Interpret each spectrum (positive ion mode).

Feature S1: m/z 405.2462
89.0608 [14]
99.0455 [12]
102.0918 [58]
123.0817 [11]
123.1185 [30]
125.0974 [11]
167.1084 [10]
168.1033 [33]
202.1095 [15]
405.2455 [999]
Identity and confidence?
Ion formula C18H38NaO8+; adduct and structure open. Another ion of the same compound would help confirm this. RT = 2.8 min

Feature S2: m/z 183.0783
98.9846 [999] <H4O4P+>
113.9639 [18]
116.9949 [17]
127.0156 [428] <C2H8O4P+>
128.0189 [12]
155.0467 [147] <C4H12O4P+>
183.0780 [24] <C6H16O4P+ (precursor)>
Annotation?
Likely Triethyl phosphate, CCOP(=O)(OCC)OCC or a close isomer (C6H15O4P, [M+H]+). Class: Organic phosphoric acids and derivatives. (p = 0.76). RT = 2.8 min.
Chance of each structure for C6H15O4P [M+H]+: Triethyl phosphate, CCOP(=O)(OCC)OCC 0.49 | other 0.51

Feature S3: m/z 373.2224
102.0930 [196]
109.1015 [629] <C8H13+>
119.0873 [300]
123.1170 [186]
133.1016 [198] <C10H13+>
135.1168 [999] <C10H15+>
138.1295 [177]
175.1482 [496] <C13H19+>
193.1587 [606] <C13H21O+>
211.1691 [565] <C13H23O2+>
What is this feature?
Likely formula C19H32O7 ([M+H]+, ion C19H33O7+). A better scan would help confirm this. (p = 0.82). RT = 2.8 min

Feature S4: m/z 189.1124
83.0861 [280] <C6H11+>
97.1017 [851] <C7H13+>
105.9633 [228]
107.0871 [247]
116.9666 [174]
125.0963 [999] <C8H13O+>
139.9822 [364]
148.0889 [120]
167.9794 [659]
189.1125 [566] <C9H17O4+ (precursor)>
What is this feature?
Likely Azelaic acid, O=C(O)CCCCCCCC(=O)O or a close isomer (C9H16O4, [M+H]+). (p = 0.75). RT = 2.8 min.
Chance of each structure for C9H16O4 [M+H]+: Azelaic acid, O=C(O)CCCCCCCC(=O)O 0.50 | other 0.50

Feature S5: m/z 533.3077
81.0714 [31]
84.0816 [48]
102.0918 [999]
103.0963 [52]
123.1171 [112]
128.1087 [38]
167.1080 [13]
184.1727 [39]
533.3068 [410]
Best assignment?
By mass alone: 102.0918 C5H12NO+. Ranked ion formulas (unconfirmed): C25H45N2O10+ (54% of fragment height). RT = 2.8 min

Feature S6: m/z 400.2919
75.0447 [326] <C3H7O2+>
89.0605 [348] <C4H9O2+>
115.0756 [455] <C6H11O2+>
123.1184 [277]
133.0861 [999] <C6H13O3+>
173.1173 [384] <C9H17O3+>
191.1278 [327] <C9H19O4+>
315.0926 [251]
330.1165 [384]
383.2636 [419] <C18H39O8+>
Annotation?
Likely formula C18H38O8 ([M+NH4]+, ion C18H42NO8+). Class: Organooxygen compounds. A better scan would help confirm this. (p = 0.89). RT = 2.8 min.
Chance of each structure for C18H38O8 [M+NH4]+: CC(O)COC(C)COC(C)COC(C)COCCOCCOCCO (in silico) 0.06 | CC(CO)OCC(C)OCC(C)OCC(C)OCCOCCOCCO (in silico) 0.05 | other 0.89

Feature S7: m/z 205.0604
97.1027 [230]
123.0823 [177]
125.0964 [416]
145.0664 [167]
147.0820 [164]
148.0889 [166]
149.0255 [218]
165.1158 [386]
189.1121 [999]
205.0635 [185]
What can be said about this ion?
Ion formula C6H15NaO4P+; adduct and structure open. Another ion of the same compound would help confirm this. Much of the strong signal is not assigned to this ion. RT = 2.8 min

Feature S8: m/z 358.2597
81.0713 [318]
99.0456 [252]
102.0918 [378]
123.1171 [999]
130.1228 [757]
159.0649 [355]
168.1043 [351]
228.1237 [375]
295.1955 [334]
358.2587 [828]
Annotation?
Ion formula C19H36NO5+; adduct and structure open. A better scan would help confirm this. RT = 2.8 min

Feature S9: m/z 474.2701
81.0705 [74] <C6H9+>
84.0813 [72] <C5H10N+>
102.0918 [999] <C5H12NO+>
103.0950 [65]
123.1171 [177]
128.1071 [49] <C7H14NO+>
145.0496 [42] <C6H9O4+>
173.0808 [41] <C8H13O4+>
260.1491 [89] <C12H22NO5+>
474.2697 [360] <C23H40NO9+ (precursor)>
Which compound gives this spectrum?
Tentative composition C23H40NO9+. A better scan would help confirm this. (p = 0.88). RT = 2.9 min

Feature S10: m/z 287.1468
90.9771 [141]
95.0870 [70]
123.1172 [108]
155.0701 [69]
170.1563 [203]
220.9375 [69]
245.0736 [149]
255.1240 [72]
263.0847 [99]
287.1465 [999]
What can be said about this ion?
Not annotated. RT = 2.8 min

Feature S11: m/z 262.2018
81.0705 [306] <C6H9+>
83.0498 [147] <C5H7O+>
99.0810 [400] <C6H11O+>
101.0612 [231]
102.0918 [999] <C5H12NO+>
123.1171 [477]
175.0277 [198]
193.1384 [218]
202.1104 [138]
241.1707 [111]
What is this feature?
Tentative composition C13H28NO4+. (p = 0.51). RT = 2.8 min

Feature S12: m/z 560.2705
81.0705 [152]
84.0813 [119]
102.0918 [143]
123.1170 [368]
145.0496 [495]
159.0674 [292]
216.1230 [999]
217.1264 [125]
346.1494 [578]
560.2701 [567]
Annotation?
By mass alone: 102.0918 C5H12NO+, 84.0813 C5H10N+, 81.0705 C6H9+. RT = 2.8 min

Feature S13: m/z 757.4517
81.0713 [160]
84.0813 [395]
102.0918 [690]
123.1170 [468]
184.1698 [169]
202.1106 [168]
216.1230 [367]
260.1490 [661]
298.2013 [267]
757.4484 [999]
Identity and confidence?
By mass alone: 102.0918 C5H12NO+, 84.0813 C5H10N+. Possible markers: 84.0813 (lysine or pipecolate immonium). RT = 2.9 min

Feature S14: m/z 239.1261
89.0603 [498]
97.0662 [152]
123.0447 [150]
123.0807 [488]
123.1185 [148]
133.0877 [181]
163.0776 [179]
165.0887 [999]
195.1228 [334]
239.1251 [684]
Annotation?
Tentative composition C11H20NaO4+. RT = 2.8 min

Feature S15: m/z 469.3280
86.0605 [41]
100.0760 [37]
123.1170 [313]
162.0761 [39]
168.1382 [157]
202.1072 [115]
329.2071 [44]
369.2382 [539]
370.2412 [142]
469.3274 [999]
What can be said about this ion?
Tentative composition C28H46NaO4+. Another ion of the same compound would help confirm this. RT = 2.8 min

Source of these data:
Listed for the study as a whole: Homo sapiens, environmental samples
MS platform: Orbitrap (Q-Exactive)
Study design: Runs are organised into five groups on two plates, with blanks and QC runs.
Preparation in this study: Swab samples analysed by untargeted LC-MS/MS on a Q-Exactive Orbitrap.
Run details: material: swab
